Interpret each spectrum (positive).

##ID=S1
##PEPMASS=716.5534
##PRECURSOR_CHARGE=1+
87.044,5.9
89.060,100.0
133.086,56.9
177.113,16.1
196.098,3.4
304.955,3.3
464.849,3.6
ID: Likely formula C36H74O12 ([M+NH4]+, ion C36H78NO12+). Class: Organooxygen compounds. RT = 457 s.
Peaks: 87.044 C4H7O2+; 89.060 C4H9O2+; 133.086 C6H13O3+; 177.113 C8H17O4+
Structure candidates for C36H74O12 [M+NH4]+, most likely first: CCCCCCCCCCCCCCOCCOCCOCCOCCOCCOCCOCCOCCOCCOCCOCCO 46%; none of these 54%

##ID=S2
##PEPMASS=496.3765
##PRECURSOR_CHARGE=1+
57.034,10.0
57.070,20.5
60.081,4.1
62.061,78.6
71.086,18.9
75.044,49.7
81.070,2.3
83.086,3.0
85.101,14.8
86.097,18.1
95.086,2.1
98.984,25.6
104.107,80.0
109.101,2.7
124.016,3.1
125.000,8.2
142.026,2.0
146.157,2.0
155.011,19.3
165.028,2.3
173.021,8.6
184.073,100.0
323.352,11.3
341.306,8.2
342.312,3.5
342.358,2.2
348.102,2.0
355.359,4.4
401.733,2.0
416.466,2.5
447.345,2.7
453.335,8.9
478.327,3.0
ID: Tentatively the lipid LPE O-20:0 (C25H54NO6P, [M+H]+). RT = 458 s.
Peaks: 57.034 C3H5O+; 57.070 C4H9+; 60.081 C3H10N+; 62.061 C2H8NO+; 71.086 C5H11+; 75.044 C3H7O2+; 85.101 C6H13+; 86.097 C5H12N+; 98.984 H4O4P+; 104.107 C5H14NO+; 125.000 C2H6O4P+; 155.011 C3H8O5P+; 173.021 C3H10O6P+; 184.073 C5H15NO4P+; 341.306 C21H41O3+; 453.335 C23H50O6P+ (loss of C2H5N)

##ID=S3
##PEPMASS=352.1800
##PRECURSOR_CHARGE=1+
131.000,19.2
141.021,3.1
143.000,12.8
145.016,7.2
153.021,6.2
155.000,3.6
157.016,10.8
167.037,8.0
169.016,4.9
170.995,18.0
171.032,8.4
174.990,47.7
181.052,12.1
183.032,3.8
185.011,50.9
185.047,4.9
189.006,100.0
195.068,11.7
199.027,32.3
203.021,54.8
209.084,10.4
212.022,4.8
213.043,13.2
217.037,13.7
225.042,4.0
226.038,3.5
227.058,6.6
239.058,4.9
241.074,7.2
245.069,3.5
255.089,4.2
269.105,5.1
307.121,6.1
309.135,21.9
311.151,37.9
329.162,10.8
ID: Reads as metal adduct ion. RT = 459 s

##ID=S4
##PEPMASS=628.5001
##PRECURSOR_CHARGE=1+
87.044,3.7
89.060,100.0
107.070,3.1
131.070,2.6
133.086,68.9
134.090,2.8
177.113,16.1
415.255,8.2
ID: [M+NH4]+ of C32H66O10; a weak lead is CCCCCCCCCCCCCCOCCOCCOCCOCCOCCOCCOCCOCCOCCO or something close to it. Class: Organooxygen compounds. RT = 459 s.
Peaks: 89.060 C4H9O2+; 133.086 C6H13O3+; 177.113 C8H17O4+; 415.255 C18H39O10+
Structure candidates for C32H66O10 [M+NH4]+, most likely first: CCCCCCCCCCCCCCOCCOCCOCCOCCOCCOCCOCCOCCOCCO 66%; none of these 34%

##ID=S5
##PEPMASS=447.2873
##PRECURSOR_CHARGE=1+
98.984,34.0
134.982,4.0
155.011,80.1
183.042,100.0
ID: Candidate ion formulas, none certain: C23H44O6P+ 0.65. The first would be C23H43O6P as [M+H]+. Assuming C23H44O6P+: peaks explained: 183.042 C5H12O5P+, 155.011 C3H8O5P+, 98.984 H4O4P+. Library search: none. RT = 461 s

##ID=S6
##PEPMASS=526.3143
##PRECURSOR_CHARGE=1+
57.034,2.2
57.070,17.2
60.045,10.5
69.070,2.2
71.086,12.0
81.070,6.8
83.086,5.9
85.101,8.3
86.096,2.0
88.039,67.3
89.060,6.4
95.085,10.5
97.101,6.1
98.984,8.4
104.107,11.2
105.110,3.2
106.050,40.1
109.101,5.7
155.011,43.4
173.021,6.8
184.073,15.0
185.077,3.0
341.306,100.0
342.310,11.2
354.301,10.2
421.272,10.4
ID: Tentatively the lipid LPS 18:0 (C24H48NO9P, [M+H]+). RT = 462 s.
Peaks: 57.070 C4H9+; 60.045 C2H6NO+; 71.086 C5H11+; 81.070 C6H9+; 83.086 C6H11+; 85.101 C6H13+; 88.039 C3H6NO2+; 89.060 C4H9O2+; 95.085 C7H11+; 97.101 C7H13+; 98.984 H4O4P+; 104.107 C5H14NO+; 106.050 C3H8NO3+; 109.101 C8H13+; 155.011 C3H8O5P+; 173.021 C3H10O6P+; 184.073 C5H15NO4P+; 341.306 C21H41O3+; 354.301 C21H40NO3+; 421.272 C21H42O6P+

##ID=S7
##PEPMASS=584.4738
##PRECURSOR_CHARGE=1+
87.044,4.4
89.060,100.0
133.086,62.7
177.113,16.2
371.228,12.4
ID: [M+NH4]+ of C30H62O9; a weak lead is CCCCCCCCCCCCCCOCCOCCOCCOCCOCCOCCOCCOCCO or something close to it. Class: Organooxygen compounds. RT = 462 s.
Peaks: 87.044 C4H7O2+; 89.060 C4H9O2+; 133.086 C6H13O3+; 177.113 C8H17O4+; 371.228 C16H35O9+
Structure candidates for C30H62O9 [M+NH4]+, most likely first: CCCCCCCCCCCCCCOCCOCCOCCOCCOCCOCCOCCOCCO 60%; none of these 40%

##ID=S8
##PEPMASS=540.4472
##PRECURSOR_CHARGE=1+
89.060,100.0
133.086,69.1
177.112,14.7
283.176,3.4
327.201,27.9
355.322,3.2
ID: [M+NH4]+ of C28H58O8; a weak lead is CCCCCCCCCCCCCCOCCOCCOCCOCCOCCOCCOCCO or something close to it. Class: Organooxygen compounds. RT = 463 s.
Peaks: 327.201 C14H31O8+
Structure candidates for C28H58O8 [M+NH4]+, most likely first: CCCCCCCCCCCCCCOCCOCCOCCOCCOCCOCCOCCO 61%; none of these 39%

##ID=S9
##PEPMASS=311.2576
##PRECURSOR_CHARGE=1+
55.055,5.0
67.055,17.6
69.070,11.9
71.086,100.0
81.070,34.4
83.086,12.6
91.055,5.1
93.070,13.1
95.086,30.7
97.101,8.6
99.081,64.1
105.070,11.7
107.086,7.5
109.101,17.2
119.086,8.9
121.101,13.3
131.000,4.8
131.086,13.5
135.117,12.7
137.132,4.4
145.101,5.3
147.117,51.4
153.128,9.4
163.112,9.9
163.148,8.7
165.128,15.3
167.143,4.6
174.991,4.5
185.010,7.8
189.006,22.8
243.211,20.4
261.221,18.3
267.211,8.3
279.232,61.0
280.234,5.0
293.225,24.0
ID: Tentatively the lipid FA 18:2;O methyl ester (C19H34O3, [M+H]+). RT = 464 s.
Peaks: 55.055 C4H7+; 67.055 C5H7+; 69.070 C5H9+; 71.086 C5H11+; 81.070 C6H9+; 83.086 C6H11+; 91.055 C7H7+; 93.070 C7H9+; 95.086 C7H11+; 97.101 C7H13+; 99.081 C6H11O+; 105.070 C8H9+; 107.086 C8H11+; 109.101 C8H13+; 119.086 C9H11+; 121.101 C9H13+; 131.086 C10H11+; 135.117 C10H15+; 137.132 C10H17+; 145.101 C11H13+; 147.117 C11H15+; 153.128 C10H17O+; 163.112 C11H15O+; 163.148 C12H19+; 165.128 C11H17O+; 167.143 C11H19O+; 243.211 C18H27+ (loss of CH8O3); 261.221 C18H29O+ (loss of CH6O2); 279.232 C18H31O2+ (loss of CH4O)

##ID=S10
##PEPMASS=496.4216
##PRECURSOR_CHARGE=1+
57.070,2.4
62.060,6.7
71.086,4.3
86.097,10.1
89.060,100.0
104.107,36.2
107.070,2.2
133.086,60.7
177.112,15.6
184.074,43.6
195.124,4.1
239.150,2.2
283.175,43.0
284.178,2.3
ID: Small ions: 133.086 C6H13O3+, 104.107 C5H14NO+, 89.060 C4H9O2+, 86.097 C5H12N+, 62.060 C2H8NO+. Often a marker: 133.086 (polyethylene glycol unit), 104.107 (choline), 89.060 (polyethylene glycol unit); isomers are possible. Formula: undetermined. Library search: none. RT = 465 s

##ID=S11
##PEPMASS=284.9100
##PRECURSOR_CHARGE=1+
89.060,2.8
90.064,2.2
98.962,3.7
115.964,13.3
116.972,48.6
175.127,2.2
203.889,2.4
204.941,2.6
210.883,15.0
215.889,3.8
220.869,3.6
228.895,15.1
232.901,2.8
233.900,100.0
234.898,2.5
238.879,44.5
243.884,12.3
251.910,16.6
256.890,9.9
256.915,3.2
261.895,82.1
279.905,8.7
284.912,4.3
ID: Reads as inorganic or metal-containing ion. RT = 465 s

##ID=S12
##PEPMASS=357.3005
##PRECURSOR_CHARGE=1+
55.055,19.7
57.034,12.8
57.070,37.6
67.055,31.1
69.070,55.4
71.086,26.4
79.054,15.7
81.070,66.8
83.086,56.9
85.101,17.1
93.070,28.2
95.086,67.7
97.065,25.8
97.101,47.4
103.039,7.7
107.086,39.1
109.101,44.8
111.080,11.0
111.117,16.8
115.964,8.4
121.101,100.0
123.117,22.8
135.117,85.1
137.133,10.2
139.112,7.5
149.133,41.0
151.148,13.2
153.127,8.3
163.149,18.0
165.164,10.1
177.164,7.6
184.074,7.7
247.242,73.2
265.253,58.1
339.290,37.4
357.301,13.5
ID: Tentatively the lipid MG 18:1 (C21H40O4, [M+H]+). RT = 466 s.
Peaks: 55.055 C4H7+; 57.034 C3H5O+; 57.070 C4H9+; 67.055 C5H7+; 69.070 C5H9+; 71.086 C5H11+; 79.054 C6H7+; 81.070 C6H9+; 83.086 C6H11+; 85.101 C6H13+; 93.070 C7H9+; 95.086 C7H11+; 97.065 C6H9O+; 97.101 C7H13+; 103.039 C4H7O3+; 107.086 C8H11+; 109.101 C8H13+; 111.080 C7H11O+; 111.117 C8H15+; 121.101 C9H13+; 123.117 C9H15+; 135.117 C10H15+; 137.133 C10H17+; 139.112 C9H15O+; 149.133 C11H17+; 151.148 C11H19+; 153.127 C10H17O+; 163.149 C12H19+; 165.164 C12H21+; 177.164 C13H21+; 247.242 C18H31+; 265.253 C18H33O+ (loss of C3H8O3); 339.290 C21H39O3+ (loss of H2O); 357.301 precursor

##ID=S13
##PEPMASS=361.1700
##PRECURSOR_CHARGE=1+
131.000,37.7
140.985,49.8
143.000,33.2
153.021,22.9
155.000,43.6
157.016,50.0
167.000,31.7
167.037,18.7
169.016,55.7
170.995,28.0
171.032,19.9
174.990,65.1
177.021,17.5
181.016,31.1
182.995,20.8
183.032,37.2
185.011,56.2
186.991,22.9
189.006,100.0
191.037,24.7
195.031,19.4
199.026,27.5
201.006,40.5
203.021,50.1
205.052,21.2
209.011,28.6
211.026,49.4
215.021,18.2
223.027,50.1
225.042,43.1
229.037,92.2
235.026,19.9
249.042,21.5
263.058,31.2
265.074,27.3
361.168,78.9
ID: Likely nickel adduct ion: NiC17H35O2S+. RT = 467 s

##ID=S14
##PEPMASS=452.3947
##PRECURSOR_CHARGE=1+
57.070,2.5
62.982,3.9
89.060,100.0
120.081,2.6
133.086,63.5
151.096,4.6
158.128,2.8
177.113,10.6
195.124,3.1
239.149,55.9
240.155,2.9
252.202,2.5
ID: Likely CCCCCCCCCCCCCCOCCOCCOCCOCCOCCO or a close isomer (C24H50O6, [M+NH4]+). Class: Organooxygen compounds. RT = 468 s.
Peaks: 151.096 C6H15O4+; 239.149 C10H23O6+
Structure candidates for C24H50O6 [M+NH4]+, most likely first: CCCCCCCCCCCCCCOCCOCCOCCOCCOCCO 74%; none of these 26%

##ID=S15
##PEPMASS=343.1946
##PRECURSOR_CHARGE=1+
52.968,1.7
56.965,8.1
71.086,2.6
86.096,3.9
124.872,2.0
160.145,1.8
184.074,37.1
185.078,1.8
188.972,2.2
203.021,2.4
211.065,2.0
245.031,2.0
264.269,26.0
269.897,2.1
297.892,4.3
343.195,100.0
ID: Small ions: 86.096 C5H12N+, 71.086 C5H11+. Formula: undetermined. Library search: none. RT = 469 s

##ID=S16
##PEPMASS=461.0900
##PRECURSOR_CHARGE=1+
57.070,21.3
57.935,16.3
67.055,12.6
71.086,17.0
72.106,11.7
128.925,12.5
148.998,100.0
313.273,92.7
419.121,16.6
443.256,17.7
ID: Small ions: 71.086 C5H11+, 67.055 C5H7+, 57.070 C4H9+. Formula: undetermined. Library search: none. RT = 470 s

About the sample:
Sample origin: Mus musculus
Acquired on: Q Exactive
Study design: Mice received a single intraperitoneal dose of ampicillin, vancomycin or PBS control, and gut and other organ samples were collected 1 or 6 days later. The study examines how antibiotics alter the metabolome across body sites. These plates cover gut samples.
Run details: extract: methanol-water (1:1); material: duodenum; method: reverse phase C18, positive ESI, Q Exactive
Dataset: ABX 3D Mouse Plates 1-16
